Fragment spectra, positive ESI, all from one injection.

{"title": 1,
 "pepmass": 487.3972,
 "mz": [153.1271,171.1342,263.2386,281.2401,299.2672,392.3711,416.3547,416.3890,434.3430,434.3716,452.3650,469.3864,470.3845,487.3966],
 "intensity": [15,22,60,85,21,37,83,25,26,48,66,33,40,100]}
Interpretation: Neutral losses: H2O to 469.3864. No formula scored well. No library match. Observed at 68 s.

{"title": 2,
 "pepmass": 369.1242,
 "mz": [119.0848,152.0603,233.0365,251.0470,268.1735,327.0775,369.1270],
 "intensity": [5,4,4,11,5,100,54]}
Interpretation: [M+H]+ of C21H21O4P; a weak lead is diphenyl (4-propan-2-ylphenyl) phosphate, CC(C)c1ccc(OP(=O)(Oc2ccccc2)Oc2ccccc2)cc1 or something close to it. Likely class: Organic phosphoric acids and derivatives. Confidence 0.50. Observed at 82 s.
Ranked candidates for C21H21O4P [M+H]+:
- 2-Isopropylphenyl diphenyl phosphate, CC(C)c1ccccc1OP(=O)(Oc1ccccc1)Oc1ccccc1: 30%
- diphenyl (4-propan-2-ylphenyl) phosphate, CC(C)c1ccc(OP(=O)(Oc2ccccc2)Oc2ccccc2)cc1: 19%
- diphenyl (3-propan-2-ylphenyl) phosphate, CC(C)c1cccc(OP(=O)(Oc2ccccc2)Oc2ccccc2)c1: 3%
- none of these: 48%
Annotated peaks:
- 369.1270: C21H22O4P+ (precursor)
- 327.0775: C18H16O4P+ loss of C3H6
- 251.0470: C12H12O4P+
- 233.0365: C12H10O3P+
- 119.0848: C9H11+

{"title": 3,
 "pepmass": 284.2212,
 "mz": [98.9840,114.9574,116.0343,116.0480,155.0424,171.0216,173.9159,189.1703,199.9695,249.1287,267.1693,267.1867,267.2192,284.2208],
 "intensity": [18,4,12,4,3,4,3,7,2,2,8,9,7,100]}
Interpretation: By mass alone: 116.0343 C4H6NO3+. No formula scored well. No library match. Observed at 72 s.

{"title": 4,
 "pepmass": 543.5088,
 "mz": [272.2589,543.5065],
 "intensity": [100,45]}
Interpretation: Tentative composition C32H67N2O4+. Confidence 0.67. Observed at 69 s.
Annotated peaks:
- 543.5065: C32H67N2O4+ (precursor)
- 272.2589: C16H34NO2+

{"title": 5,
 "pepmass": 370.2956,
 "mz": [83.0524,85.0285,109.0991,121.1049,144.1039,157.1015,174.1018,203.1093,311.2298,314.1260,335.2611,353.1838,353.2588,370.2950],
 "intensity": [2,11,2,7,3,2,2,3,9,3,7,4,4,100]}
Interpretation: Tentative composition C21H40NO4+. Observed at 57 s.

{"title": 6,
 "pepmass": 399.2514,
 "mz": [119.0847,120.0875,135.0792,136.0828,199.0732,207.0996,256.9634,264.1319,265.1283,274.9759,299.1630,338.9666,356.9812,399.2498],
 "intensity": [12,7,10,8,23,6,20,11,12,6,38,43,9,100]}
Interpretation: Tentative composition C18H40O7P+. Observed at 70 s.

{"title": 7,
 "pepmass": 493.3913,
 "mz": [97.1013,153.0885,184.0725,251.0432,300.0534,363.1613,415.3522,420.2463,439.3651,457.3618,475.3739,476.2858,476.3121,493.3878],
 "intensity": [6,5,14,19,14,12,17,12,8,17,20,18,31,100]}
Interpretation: By mass alone: 97.1013 C7H13+. No formula scored well. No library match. Observed at 80 s.

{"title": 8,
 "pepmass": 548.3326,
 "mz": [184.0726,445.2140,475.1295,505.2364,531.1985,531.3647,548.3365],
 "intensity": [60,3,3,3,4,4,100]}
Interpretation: Tentative composition C27H51NO8P+. Confidence 0.82. Observed at 83 s.
Annotated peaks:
- 548.3365: C27H51NO8P+ (precursor)
- 184.0726: C5H15NO4P+

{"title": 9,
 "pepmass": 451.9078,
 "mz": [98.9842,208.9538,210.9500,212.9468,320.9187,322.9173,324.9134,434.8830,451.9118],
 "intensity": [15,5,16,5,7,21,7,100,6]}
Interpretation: Likely inorganic or metal-containing ion. Confidence 0.80. Observed at 52 s.

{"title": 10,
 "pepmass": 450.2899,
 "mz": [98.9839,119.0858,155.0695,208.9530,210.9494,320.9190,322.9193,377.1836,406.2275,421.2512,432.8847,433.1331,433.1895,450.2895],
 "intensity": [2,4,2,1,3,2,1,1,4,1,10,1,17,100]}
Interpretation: Tentative composition C31H36N3+. Observed at 63 s.

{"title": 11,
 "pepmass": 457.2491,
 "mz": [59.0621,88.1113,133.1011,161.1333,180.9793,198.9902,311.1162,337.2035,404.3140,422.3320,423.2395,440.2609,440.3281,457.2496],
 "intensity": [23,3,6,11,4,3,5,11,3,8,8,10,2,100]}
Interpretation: By mass alone: 161.1333 C12H17+, 133.1011 C10H13+, 88.1113 C5H14N+. No formula scored well. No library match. Observed at 57 s.

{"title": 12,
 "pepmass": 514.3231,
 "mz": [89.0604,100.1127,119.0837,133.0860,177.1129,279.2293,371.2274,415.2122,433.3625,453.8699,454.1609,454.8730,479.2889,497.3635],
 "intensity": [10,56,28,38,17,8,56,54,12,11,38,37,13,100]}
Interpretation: By mass alone: 100.1127 C6H14N+, 89.0604 C4H9O2+. No formula scored well. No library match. Observed at 53 s.

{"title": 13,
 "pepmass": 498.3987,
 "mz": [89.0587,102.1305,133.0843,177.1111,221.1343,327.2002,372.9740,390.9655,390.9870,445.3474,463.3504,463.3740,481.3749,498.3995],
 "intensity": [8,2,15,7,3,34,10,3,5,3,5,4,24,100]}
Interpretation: Tentative composition C25H56NO8+. The call may need more than this one scan. Confidence 0.64. Observed at 80 s.
Ranked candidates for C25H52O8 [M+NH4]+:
- CCCCCCCCCCCOCCOCCOCCOCCOCCOCCOCCO: 32%
- none of these: 68%
Annotated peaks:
- 498.3995: C25H56NO8+ (precursor)
- 481.3749: C25H53O8+ loss of NH3
- 327.2002: C14H31O8+
- 177.1111: C8H17O4+
- 89.0587: C4H9O2+

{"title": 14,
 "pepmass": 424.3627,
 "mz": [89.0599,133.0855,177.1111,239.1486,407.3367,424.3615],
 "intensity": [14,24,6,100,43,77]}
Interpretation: [M+NH4]+ of C22H46O6; probably Laureth-5, CCCCCCCCCCCCOCCOCCOCCOCCOCCO or a near isomer. Likely class: Organooxygen compounds. Confidence 0.78. Observed at 106 s.
Ranked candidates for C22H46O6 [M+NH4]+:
- Laureth-5, CCCCCCCCCCCCOCCOCCOCCOCCOCCO: 78%
- CCCCCCCCCCC(C)OCCOCCOCCOCCOCCO: 4%
- none of these: 18%
Annotated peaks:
- 424.3615: C22H50NO6+ (precursor)
- 407.3367: C22H47O6+ loss of NH3
- 239.1486: C10H23O6+

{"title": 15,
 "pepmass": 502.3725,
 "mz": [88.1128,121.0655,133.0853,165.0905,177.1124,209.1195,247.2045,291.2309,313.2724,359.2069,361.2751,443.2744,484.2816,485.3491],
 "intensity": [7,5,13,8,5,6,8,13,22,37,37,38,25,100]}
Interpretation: Tentative composition C27H52NO7+. Confidence 0.52. Observed at 93 s.
Ranked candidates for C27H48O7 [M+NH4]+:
- CCCCCCCCCc1ccc(OCCOCCOCCOCCOCCOCCO)cc1: 38%
- none of these: 62%
Annotated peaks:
- 485.3491: C27H49O7+ loss of NH3
- 359.2069: C18H31O7+
- 313.2724: C19H37O3+
- 247.2045: C17H27O+
- 165.0905: C10H13O2+
- 121.0655: C8H9O+

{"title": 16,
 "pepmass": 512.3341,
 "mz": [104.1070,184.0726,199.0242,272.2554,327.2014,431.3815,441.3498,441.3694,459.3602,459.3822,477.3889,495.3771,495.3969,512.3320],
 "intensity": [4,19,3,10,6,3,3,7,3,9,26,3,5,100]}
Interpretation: The ion is C24H51NO8P+. Observed at 71 s.

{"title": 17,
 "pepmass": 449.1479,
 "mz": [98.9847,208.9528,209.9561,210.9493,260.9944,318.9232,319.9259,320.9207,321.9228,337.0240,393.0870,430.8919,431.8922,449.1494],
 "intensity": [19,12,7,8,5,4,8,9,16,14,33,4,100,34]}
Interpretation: Tentative composition C19H31O8P2+. A better scan would help confirm this. Much of the strong signal is not assigned to this ion. Observed at 52 s.

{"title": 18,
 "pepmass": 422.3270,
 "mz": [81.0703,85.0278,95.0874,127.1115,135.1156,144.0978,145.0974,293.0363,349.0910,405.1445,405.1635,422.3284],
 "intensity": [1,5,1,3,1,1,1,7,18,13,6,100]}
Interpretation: By mass alone: 85.0278 C4H5O2+, 81.0703 C6H9+. No formula scored well. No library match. Observed at 67 s.

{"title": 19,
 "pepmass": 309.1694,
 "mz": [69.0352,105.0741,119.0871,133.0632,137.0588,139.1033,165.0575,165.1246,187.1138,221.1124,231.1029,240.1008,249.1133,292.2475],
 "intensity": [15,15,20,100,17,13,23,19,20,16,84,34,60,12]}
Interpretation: Tentative composition C17H25O5+. A better scan would help confirm this. Observed at 77 s.

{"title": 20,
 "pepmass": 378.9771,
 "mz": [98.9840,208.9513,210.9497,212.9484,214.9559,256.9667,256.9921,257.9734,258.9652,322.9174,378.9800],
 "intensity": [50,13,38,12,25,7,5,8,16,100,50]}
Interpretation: Likely inorganic or metal-containing ion. Confidence 0.80. Observed at 54 s.

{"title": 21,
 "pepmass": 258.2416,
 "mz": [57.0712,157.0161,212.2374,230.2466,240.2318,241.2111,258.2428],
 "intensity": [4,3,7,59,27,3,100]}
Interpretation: Tentative composition C15H32NO2+. Confidence 0.79. Observed at 77 s.
Annotated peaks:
- 258.2428: C15H32NO2+ (precursor)
- 240.2318: C15H30NO+ loss of H2O
- 230.2466: C14H32NO+ loss of CO
- 212.2374: C14H30N+ loss of CH2O2

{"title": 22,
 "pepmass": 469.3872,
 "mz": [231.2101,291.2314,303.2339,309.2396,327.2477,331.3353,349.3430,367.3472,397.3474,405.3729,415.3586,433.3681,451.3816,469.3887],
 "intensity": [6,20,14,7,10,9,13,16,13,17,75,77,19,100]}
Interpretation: Neutral losses: 2 H2O to 433.3681, CH2O2 + H2O to 405.3729. Formula candidates: C28H53O5+, score 0.53. If right, neutral C28H52O5, [M+H]+. Assuming C28H53O5+: peaks explained: 433.3681 C28H49O3+, 415.3586 C28H47O2+, 405.3729 C27H49O2+, 397.3474 C28H45O+, 331.3353 C24H43+, 231.2101 C17H27+. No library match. Observed at 82 s.

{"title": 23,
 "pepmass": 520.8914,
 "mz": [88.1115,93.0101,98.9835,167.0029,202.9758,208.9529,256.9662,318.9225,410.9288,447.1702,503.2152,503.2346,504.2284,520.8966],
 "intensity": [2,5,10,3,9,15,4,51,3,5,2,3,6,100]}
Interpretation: Likely inorganic or metal-containing ion. Confidence 0.80. Observed at 61 s.

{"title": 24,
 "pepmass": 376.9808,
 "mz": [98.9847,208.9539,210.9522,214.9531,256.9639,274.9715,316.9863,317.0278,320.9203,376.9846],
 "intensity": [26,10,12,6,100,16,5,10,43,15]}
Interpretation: Likely inorganic or metal-containing ion. Confidence 0.80. Observed at 57 s.

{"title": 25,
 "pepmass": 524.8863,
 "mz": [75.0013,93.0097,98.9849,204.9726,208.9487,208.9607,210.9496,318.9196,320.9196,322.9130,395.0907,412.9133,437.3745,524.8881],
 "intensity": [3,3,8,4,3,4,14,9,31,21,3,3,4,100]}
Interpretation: Likely inorganic or metal-containing ion. Confidence 0.80. Observed at 63 s.

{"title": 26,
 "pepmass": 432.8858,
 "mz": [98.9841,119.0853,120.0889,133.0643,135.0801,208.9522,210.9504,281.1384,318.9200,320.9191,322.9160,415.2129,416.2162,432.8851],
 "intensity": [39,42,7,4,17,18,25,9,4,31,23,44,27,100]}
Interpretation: Likely inorganic or metal-containing ion. Confidence 0.80. Observed at 52 s.

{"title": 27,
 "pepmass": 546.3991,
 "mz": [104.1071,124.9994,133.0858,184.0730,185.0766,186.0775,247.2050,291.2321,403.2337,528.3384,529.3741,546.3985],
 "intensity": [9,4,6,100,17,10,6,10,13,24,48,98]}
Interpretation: Neutral losses: NH3 to 529.3741. By mass alone: 104.1071 C5H14NO+. No formula scored well. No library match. Observed at 85 s.

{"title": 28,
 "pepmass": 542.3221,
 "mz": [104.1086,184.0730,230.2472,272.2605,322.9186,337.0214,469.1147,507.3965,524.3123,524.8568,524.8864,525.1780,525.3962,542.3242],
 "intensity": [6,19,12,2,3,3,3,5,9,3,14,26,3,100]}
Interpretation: The ion is C28H49NO7P+. A better scan would help confirm this. Observed at 69 s.

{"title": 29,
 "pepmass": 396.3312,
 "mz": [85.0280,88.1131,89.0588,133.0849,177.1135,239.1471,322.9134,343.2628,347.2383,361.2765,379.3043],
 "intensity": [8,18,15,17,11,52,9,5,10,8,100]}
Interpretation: Neutral losses: NH3 to 379.3043. By mass alone: 89.0588 C4H9O2+, 88.1131 C5H14N+, 85.0280 C4H5O2+. No formula scored well. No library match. Observed at 70 s.

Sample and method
Organism: Homo sapiens
This injection: clinical group: control; material: plasma
Data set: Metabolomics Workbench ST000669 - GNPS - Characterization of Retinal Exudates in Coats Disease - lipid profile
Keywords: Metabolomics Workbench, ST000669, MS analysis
